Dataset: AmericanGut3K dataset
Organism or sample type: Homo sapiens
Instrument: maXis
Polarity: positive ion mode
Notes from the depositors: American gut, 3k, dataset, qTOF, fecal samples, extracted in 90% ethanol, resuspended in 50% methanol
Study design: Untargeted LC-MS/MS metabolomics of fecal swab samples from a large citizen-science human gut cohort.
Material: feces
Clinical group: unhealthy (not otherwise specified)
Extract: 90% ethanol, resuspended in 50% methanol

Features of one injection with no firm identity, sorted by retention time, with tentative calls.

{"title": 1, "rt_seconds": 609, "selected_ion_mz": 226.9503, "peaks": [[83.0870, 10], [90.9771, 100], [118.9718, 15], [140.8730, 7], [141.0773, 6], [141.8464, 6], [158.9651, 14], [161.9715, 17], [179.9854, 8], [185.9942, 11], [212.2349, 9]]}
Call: Reads as salt cluster ion (C3H3O6Na4+). Estimated probability 0.97.

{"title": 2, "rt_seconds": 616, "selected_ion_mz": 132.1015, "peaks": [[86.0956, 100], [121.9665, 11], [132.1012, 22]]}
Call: Ion C6H14NO2+, likely [M+H]+ of C6H13NO2; structure open. Class: Carboxylic acids and derivatives. Estimated probability 0.81.
Ranked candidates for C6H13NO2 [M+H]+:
- Isoleucine, CCC(C)C(N)C(=O)O (0.16)
- Leucine, CC(C)CC(N)C(=O)O (0.05)
- other (0.79)
Peak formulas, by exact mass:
- 132.1012 precursor
- 86.0956 C5H12N+ (loss of CH2O2)

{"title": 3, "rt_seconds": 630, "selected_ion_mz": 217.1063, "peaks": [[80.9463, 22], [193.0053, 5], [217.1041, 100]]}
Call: Reads as inorganic or metal-containing ion. This scan alone may not settle the call. Estimated probability 0.66.
